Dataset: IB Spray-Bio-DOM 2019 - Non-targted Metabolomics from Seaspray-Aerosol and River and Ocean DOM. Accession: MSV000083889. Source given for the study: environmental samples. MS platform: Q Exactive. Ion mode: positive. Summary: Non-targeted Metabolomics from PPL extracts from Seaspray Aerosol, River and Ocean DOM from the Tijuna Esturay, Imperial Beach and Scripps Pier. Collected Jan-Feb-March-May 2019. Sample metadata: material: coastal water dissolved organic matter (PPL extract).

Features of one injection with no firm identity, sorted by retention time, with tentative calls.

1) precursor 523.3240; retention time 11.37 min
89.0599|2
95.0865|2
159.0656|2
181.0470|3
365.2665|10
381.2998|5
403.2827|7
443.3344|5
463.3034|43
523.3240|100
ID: Ion C27H48NaO8+, likely [M+Na]+ of C27H48O8; structure open. Estimated probability 0.99.
Annotated peaks: 95.0865 = C7H11+; 159.0656 = C7H11O4+; 181.0470 = C7H10NaO4+; 365.2665 = C20H38NaO4+; 381.2998 = C23H41O4+; 403.2827 = C23H40NaO4+; 463.3034 = C25H44NaO6+ (loss of C2H4O2); 523.3240 = C27H48NaO8+ precursor
Candidates for C27H48O8 [M+Na]+, with the chance of each: 2,3-diacetyloxypropyl 12-acetyloxyoctadecanoate, CCCCCCC(CCCCCCCCCCC(=O)OCC(COC(C)=O)OC(C)=O)OC(C)=O 0.30; 1,3-diacetyloxypropan-2-yl 12-acetyloxyoctadecanoate, CCCCCCC(CCCCCCCCCCC(=O)OC(COC(C)=O)COC(C)=O)OC(C)=O 0.13; CCCCCCCC(CCCCCCCCCC(=O)OCC(COC(C)=O)OC(C)=O)OC(C)=O 0.10; 2,3-diacetyloxypropyl 10-acetyloxyoctadecanoate, CCCCCCCCC(CCCCCCCCC(=O)OCC(COC(C)=O)OC(C)=O)OC(C)=O 0.05; 2,3-diacetyloxypropyl 3-acetyloxyoctadecanoate, CCCCCCCCCCCCCCCC(CC(=O)OCC(COC(C)=O)OC(C)=O)OC(C)=O 0.04; none of these 0.38

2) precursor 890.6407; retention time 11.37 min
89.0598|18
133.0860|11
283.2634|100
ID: Likely CCCCCCCCCCCCCCCC(=O)OCCOCCOCCOCCOCCOCCOCCOCCOCCOCCOCCOCCOCCOCCO or a close isomer (C44H88O16, [M+NH4]+). Estimated probability 0.73.
Annotated peaks: 89.0598 = C4H9O2+; 133.0860 = C6H13O3+; 283.2634 = C18H35O2+
Candidates for C44H88O16 [M+NH4]+, with the chance of each: CCCCCCCCCCCCCCCC(=O)OCCOCCOCCOCCOCCOCCOCCOCCOCCOCCOCCOCCOCCOCCO 0.73; none of these 0.27

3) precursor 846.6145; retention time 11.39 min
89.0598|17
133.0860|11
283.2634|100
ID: Likely CCCCCCCCCCCCCCCC(=O)OCCOCCOCCOCCOCCOCCOCCOCCOCCOCCOCCOCCOCCO or a close isomer (C42H84O15, [M+NH4]+). Likely class: Fatty Acyls. Estimated probability 0.74.
Annotated peaks: 89.0598 = C4H9O2+; 133.0860 = C6H13O3+; 283.2634 = C18H35O2+
Candidates for C42H84O15 [M+NH4]+, with the chance of each: CCCCCCCCCCCCCCCC(=O)OCCOCCOCCOCCOCCOCCOCCOCCOCCOCCOCCOCCOCCO 0.74; none of these 0.26

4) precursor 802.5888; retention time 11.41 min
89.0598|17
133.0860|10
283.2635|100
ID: Likely CCCCCCCCCCCCCCCC(=O)OCCOCCOCCOCCOCCOCCOCCOCCOCCOCCOCCOCCO or a close isomer (C40H80O14, [M+NH4]+). Estimated probability 0.72.
Annotated peaks: 89.0598 = C4H9O2+; 133.0860 = C6H13O3+; 283.2635 = C18H35O2+
Candidates for C40H80O14 [M+NH4]+, with the chance of each: CCCCCCCCCCCCCCCC(=O)OCCOCCOCCOCCOCCOCCOCCOCCOCCOCCOCCOCCO 0.72; none of these 0.28

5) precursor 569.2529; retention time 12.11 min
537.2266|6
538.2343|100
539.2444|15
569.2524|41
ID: Candidate ion formulas, none certain: C35H37O7+ 0.34.

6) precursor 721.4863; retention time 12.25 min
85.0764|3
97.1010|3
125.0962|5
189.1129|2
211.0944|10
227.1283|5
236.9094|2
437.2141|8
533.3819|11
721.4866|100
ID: Best ion formula, uncertain: C39H70NaO10+. Estimated probability 0.66.
Annotated peaks: 97.1010 = C7H13+; 125.0962 = C8H13O+; 189.1129 = C9H17O4+; 211.0944 = C9H16NaO4+; 227.1283 = C12H19O4+; 437.2141 = C21H34NaO8+; 533.3819 = C30H54NaO6+; 721.4866 = C39H70NaO10+ precursor

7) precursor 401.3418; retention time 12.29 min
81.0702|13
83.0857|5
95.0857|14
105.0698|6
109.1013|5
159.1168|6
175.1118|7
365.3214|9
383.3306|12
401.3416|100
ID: Likely 7-Oxocholesterol, CC(C)CCCC(C)C1CCC2C3C(=O)C=C4CC(O)CCC4(C)C3CCC12C or a close isomer (C27H44O2, [M+H]+). Estimated probability 0.74.
Annotated peaks: 81.0702 = C6H9+; 83.0857 = C6H11+; 95.0857 = C7H11+; 105.0698 = C8H9+; 109.1013 = C8H13+; 159.1168 = C12H15+; 175.1118 = C12H15O+; 365.3214 = C27H41+ (loss of 2 H2O); 383.3306 = C27H43O+ (loss of H2O); 401.3416 = C27H45O2+ precursor
Candidates for C27H44O2 [M+H]+, with the chance of each: 7-Oxocholesterol, CC(C)CCCC(C)C1CCC2C3C(=O)C=C4CC(O)CCC4(C)C3CCC12C 0.44; CC(C)CCCC(C)C1CCC2C3C(=O)C4OC45CCCCC5(C)C3CCC12C 0.06; 7-Dehydrocholesterol 5,6-oxide, CC(C)CCCC(C)C1CCC2C3=CC4OC45CC(O)CCC5(C)C3CCC21C 0.04; none of these 0.46

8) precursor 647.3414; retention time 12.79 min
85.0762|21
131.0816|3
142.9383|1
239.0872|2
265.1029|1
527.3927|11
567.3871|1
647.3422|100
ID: Fragments with one fitting formula: 131.0816 C5H11N2O2+, 85.0762 C4H9N2+.
